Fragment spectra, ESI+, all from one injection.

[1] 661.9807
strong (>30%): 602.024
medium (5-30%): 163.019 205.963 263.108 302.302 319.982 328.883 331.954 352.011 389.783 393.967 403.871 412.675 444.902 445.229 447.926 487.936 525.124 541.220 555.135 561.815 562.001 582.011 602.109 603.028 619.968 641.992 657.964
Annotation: Neutral losses: C2H2O to 619.968, HPO3 to 582.011. No formula scored well. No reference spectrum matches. Retention time: 2.5 min.

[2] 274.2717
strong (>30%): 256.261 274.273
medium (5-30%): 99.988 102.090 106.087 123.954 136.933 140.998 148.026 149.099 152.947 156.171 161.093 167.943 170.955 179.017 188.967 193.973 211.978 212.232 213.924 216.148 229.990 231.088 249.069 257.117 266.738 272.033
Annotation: Neutral losses: H2O to 256.261. Ion formula probably C16H36NO2+. Retention time: 4.1 min.

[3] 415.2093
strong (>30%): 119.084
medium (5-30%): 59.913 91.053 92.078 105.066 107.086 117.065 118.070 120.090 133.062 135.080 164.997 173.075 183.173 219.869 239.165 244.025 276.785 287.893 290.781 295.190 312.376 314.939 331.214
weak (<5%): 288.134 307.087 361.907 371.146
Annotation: Assigned ions: 135.080 C9H11O+, 119.084 C9H11+, 91.053 C7H7+. Likely formula C24H30O6 ([M+H]+, ion C24H31O6+). Retention time: 5.0 min.

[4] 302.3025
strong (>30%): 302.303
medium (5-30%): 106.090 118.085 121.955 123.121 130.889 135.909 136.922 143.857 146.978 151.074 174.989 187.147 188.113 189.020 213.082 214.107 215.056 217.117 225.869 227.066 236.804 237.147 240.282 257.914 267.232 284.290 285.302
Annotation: Ion formula probably C18H40NO2+. A better scan would help confirm this. Retention time: 5.1 min.

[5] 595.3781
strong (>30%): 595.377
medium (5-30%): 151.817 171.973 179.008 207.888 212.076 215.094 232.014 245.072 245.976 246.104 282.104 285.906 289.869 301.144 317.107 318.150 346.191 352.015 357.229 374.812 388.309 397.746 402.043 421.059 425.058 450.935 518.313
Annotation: Ion formula probably C31H56NaO9+. Another ion of the same compound would help confirm this. Retention time: 6.8 min.

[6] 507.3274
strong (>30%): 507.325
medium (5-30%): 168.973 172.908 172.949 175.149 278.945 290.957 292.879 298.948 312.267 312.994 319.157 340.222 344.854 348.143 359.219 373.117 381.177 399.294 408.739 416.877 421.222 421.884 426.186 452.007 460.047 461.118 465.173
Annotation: Ion formula probably C27H48NaO7+. Another ion of the same compound would help confirm this. Much of the strong signal is not assigned to this ion. Retention time: 6.9 min.

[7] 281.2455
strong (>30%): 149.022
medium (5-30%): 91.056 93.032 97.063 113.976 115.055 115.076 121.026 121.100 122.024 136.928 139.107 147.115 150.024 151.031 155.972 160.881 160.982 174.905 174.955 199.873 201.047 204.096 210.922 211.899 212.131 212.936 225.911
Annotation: Ion formula probably C18H33O2+. A better scan would help confirm this. Much of the strong signal is not assigned to this ion. Retention time: 7.3 min.

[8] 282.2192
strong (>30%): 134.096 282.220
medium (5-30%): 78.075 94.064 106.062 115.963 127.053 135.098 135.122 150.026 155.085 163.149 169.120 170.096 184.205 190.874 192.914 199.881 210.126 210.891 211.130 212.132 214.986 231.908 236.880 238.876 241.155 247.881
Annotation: Likely formula C20H27N ([M+H]+, ion C20H28N+). A better scan would help confirm this. Retention time: 9.3 min.
Chance of each structure for C20H27N [M+H]+: DBDPA, CC(C)(C)c1ccc(Nc2ccc(C(C)(C)C)cc2)cc1 (36%); N-phenyl-4-(2,4,4-trimethylpentan-2-yl)aniline, CC(C)(C)CC(C)(C)c1ccc(Nc2ccccc2)cc1 (24%); none of these (40%)

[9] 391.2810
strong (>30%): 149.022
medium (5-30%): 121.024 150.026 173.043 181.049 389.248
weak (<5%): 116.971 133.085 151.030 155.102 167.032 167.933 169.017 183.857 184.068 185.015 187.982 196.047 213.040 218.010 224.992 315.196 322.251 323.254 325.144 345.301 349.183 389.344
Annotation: The ion is C24H39O4+. Likely class: Benzene and substituted derivatives. A better scan would help confirm this. Retention time: 11.2 min.

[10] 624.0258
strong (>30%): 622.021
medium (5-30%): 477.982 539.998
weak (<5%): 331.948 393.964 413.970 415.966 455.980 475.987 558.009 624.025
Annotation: Reads as inorganic or metal-containing ion. Retention time: 12.1 min.

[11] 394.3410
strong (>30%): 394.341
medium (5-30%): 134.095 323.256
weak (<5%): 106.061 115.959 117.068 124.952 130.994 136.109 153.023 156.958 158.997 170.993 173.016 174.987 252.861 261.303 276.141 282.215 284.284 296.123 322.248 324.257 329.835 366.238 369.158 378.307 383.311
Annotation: Formula candidates: C23H44N3O2+ (48% of fragment height). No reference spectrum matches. Retention time: 12.3 min.

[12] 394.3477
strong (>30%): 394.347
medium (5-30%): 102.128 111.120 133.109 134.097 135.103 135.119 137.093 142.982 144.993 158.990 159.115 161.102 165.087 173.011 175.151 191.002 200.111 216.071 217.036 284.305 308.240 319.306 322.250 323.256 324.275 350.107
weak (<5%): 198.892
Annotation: Ion formula probably C28H44N+. This spectrum alone may not be enough to confirm it. Retention time: 12.8 min.

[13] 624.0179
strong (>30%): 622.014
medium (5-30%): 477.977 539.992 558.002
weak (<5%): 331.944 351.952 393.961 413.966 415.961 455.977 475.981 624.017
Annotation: Reads as inorganic or metal-containing ion. Retention time: 13.2 min.

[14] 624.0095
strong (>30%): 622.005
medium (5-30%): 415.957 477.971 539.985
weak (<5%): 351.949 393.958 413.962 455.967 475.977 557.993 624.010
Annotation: Reads as inorganic or metal-containing ion. Retention time: 13.7 min.

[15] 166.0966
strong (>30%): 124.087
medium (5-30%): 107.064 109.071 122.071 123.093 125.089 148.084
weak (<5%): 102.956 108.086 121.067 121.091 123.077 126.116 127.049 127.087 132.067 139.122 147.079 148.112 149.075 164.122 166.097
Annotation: Neutral losses: C2H2O to 124.087. Likely formula C8H11N3O ([M+H]+, ion C8H12N3O+). A better scan would help confirm this. Retention time: 16.2 min.

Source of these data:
Mass spectrometer: maXis
Run type: blank
Method: organic extract, maXis
Study: Human dataset
